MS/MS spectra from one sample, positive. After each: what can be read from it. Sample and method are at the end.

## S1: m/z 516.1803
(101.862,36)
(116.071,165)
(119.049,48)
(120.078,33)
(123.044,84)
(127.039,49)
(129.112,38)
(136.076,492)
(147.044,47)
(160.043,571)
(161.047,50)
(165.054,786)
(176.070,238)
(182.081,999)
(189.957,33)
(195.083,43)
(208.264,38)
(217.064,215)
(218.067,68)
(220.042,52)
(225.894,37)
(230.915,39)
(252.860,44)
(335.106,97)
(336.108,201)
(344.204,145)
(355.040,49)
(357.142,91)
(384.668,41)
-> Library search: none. Tentative formulas, best first: C25H30N3O7S+ 0.40. Small ions: 136.076 C8H10NO+, 123.044 C7H7O2+, 116.071 C5H10NO2+. Elutes at 2.9 min.

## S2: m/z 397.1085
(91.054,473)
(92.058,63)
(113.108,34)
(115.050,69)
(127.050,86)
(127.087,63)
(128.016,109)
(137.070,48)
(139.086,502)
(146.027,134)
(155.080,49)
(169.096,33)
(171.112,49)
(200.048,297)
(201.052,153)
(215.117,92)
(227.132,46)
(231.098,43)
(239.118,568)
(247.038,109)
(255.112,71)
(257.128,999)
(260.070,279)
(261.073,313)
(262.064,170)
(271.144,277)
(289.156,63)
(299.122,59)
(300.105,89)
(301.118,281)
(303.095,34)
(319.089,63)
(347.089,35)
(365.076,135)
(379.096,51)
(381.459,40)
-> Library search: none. Formula: undetermined. Small ions: 139.086 C7H11N2O+, 127.087 C6H11N2O+, 127.050 C5H7N2O2+, 115.050 C4H7N2O2+, 91.054 C7H7+. Elutes at 2.9 min.

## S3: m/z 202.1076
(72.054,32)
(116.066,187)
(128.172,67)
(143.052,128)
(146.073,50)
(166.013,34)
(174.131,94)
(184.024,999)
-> Composition C9H16NO4+; not identified further. This scan alone may not settle the call. Much of the strong signal is not assigned to this ion. Elutes at 2.9 min.

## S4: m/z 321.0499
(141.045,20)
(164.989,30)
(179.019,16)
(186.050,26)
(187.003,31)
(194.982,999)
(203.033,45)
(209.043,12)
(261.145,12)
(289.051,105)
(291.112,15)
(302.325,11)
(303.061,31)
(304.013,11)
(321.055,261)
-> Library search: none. Tentative formulas, best first: C9H13N4O7S+ 0.21. Elutes at 3.1 min.

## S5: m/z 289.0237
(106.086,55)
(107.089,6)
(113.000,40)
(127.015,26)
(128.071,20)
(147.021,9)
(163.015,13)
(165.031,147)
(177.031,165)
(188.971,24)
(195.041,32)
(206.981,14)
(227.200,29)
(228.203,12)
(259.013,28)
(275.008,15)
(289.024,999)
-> [M+H]+ of C7H14O8P2, probably COP1(=O)OCC2(CO1)COP(=O)(OC)OC2. Estimated probability 0.76. Elutes at 3.1 min.
Assigned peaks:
  m/z 113.000 CH6O4P+
  m/z 127.015 C2H8O4P+
  m/z 147.021 C5H8O3P+
  m/z 163.015 C5H8O4P+
  m/z 165.031 C5H10O4P+
  m/z 177.031 C6H10O4P+
  m/z 188.971 C2H7O6P2+
  m/z 195.041 C6H12O5P+ (CH3O3P lost)
  m/z 206.981 C2H9O7P2+ (C5H6O lost)
  m/z 259.013 C6H13O7P2+ (CH2O lost)
  m/z 275.008 C6H13O8P2+ (CH2 lost)
  m/z 289.024 precursor
Possible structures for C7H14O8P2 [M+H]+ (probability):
  COP1(=O)OCC2(CO1)COP(=O)(OC)OC2: 0.76
  not listed: 0.24

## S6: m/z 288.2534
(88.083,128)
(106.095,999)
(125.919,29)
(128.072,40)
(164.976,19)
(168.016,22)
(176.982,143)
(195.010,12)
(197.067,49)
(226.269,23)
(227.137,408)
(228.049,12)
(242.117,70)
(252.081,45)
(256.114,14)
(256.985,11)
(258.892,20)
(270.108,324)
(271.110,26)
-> Tentative composition C16H34NO3+. Much of the strong signal is not assigned to this ion. Elutes at 3.1 min.

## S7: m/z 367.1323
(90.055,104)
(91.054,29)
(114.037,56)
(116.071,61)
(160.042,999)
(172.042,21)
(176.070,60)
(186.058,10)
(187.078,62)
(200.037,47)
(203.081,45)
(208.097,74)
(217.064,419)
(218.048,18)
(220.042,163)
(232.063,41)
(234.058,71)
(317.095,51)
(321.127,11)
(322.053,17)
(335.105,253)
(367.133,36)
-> [M+H]+ of C17H22N2O5S, probably COC(=O)C(NC(=O)Cc1ccccc1)C1NC(C(=O)O)C(C)(C)S1. Class: Carboxylic acids and derivatives. Estimated probability 0.72. Elutes at 3.2 min.
Assigned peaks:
  m/z 90.055 C3H8NO2+
  m/z 114.037 C5H8NS+
  m/z 116.071 C5H10NO2+
  m/z 160.042 C6H10NO2S+
  m/z 176.070 C10H10NO2+
  m/z 187.078 C9H15O2S+
  m/z 200.037 C8H10NO3S+
  m/z 203.081 C11H11N2O2+
  m/z 208.097 C11H14NO3+
  m/z 217.064 C8H13N2O3S+
  m/z 220.042 C11H10NO2S+
  m/z 232.063 C9H14NO4S+
  m/z 234.058 C12H12NO2S+
  m/z 317.095 C16H17N2O3S+ (CH6O2 lost)
  m/z 335.105 C16H19N2O4S+ (CH4O lost)
  m/z 367.133 precursor
Possible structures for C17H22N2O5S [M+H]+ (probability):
  COC(=O)C(NC(=O)Cc1ccccc1)C1NC(C(=O)O)C(C)(C)S1: 0.72
  not listed: 0.28

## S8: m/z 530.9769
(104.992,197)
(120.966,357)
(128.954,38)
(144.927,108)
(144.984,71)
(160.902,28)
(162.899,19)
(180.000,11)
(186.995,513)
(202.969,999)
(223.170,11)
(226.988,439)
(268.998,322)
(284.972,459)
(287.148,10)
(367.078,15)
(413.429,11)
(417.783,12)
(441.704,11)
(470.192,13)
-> Likely inorganic or metal-containing ion. Estimated probability 0.80. Elutes at 3.3 min.

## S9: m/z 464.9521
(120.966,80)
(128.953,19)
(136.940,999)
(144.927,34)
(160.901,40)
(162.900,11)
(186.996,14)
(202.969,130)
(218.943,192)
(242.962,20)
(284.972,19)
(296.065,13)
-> Likely inorganic or metal-containing ion. Estimated probability 0.80. Elutes at 3.3 min.

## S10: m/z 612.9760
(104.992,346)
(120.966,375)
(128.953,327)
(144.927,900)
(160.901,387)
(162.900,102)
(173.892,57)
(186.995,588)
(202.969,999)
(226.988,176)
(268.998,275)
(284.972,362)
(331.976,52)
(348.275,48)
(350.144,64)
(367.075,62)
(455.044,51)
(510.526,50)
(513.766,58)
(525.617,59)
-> Likely inorganic or metal-containing ion. Estimated probability 0.80. Elutes at 3.3 min.

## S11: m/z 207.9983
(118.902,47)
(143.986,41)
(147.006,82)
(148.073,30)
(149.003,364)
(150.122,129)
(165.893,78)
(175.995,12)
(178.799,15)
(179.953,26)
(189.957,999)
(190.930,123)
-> Likely inorganic or metal-containing ion. Estimated probability 0.65. Elutes at 3.4 min.

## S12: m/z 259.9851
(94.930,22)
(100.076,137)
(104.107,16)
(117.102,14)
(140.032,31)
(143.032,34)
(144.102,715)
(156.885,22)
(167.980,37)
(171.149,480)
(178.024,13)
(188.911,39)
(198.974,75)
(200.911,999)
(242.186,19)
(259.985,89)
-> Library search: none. Formula: undetermined. Mass differences fit C3H9N to 200.911. Elutes at 3.5 min.

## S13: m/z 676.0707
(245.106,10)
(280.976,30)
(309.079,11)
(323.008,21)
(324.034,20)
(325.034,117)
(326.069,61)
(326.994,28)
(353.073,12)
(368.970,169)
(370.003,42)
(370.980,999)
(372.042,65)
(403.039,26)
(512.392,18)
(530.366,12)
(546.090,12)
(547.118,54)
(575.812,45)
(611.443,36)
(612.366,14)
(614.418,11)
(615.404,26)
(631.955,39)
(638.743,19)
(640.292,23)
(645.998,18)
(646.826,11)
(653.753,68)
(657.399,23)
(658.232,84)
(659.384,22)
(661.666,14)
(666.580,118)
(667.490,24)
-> Tentative composition C33H19NNaO14+. Estimated probability 0.53. Elutes at 3.5 min.
Assigned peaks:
  m/z 325.034 C17H9O7+
  m/z 368.970 C11H6NaO13+
  m/z 370.003 C13H8NO12+

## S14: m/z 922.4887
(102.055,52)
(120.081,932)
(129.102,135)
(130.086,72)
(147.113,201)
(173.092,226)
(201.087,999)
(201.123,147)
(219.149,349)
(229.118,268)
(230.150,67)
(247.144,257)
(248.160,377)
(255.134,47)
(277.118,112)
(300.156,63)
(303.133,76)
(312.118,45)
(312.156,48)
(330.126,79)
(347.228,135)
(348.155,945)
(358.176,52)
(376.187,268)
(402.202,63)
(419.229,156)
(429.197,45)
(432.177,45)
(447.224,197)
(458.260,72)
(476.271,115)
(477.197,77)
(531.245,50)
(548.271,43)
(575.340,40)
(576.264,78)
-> Tentative composition C42H68N9O14+. Estimated probability 0.78. Elutes at 3.6 min.
Assigned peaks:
  m/z 102.055 C4H8NO2+
  m/z 120.081 C8H10N+
  m/z 129.102 C6H13N2O+
  m/z 130.086 C6H12NO2+
  m/z 147.113 C6H15N2O2+
  m/z 173.092 C7H13N2O3+
  m/z 201.087 C8H13N2O4+
  m/z 201.123 C9H17N2O3+
  m/z 219.149 C13H19N2O+
  m/z 229.118 C10H17N2O4+
  m/z 230.150 C10H20N3O3+
  m/z 247.144 C14H19N2O2+
  m/z 248.160 C10H22N3O4+
  m/z 255.134 C12H19N2O4+
  m/z 277.118 C14H17N2O4+
  m/z 303.133 C16H19N2O4+
  m/z 312.118 C13H18N3O6+
  m/z 347.228 C15H31N4O5+
  m/z 402.202 C21H28N3O5+

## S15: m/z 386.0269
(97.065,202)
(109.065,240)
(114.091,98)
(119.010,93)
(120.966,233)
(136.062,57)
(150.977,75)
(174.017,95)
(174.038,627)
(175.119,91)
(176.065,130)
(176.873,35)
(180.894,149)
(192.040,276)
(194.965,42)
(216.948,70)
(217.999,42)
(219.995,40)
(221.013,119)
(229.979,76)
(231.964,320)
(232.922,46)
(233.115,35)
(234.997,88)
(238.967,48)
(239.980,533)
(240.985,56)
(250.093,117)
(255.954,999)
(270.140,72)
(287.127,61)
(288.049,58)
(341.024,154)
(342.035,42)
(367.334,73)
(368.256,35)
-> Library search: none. Formula: undetermined. Small ions: 136.062 C5H6N5+, 114.091 C6H12NO+, 109.065 C7H9O+, 97.065 C6H9O+. Elutes at 3.6 min.

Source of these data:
Source: Homo sapiens
Acquired on: LTQ Orbitrap Velos
This injection: strain: Calu-3; material: cultured lung cells, lipid extract; extract: MPLEx chloroform/methanol, organic phase (lipids); treatment: mock infection; method: lipidomics LC-MS/MS, positive mode, C18 column, LTQ Orbitrap Velos; time: 36 h
Study: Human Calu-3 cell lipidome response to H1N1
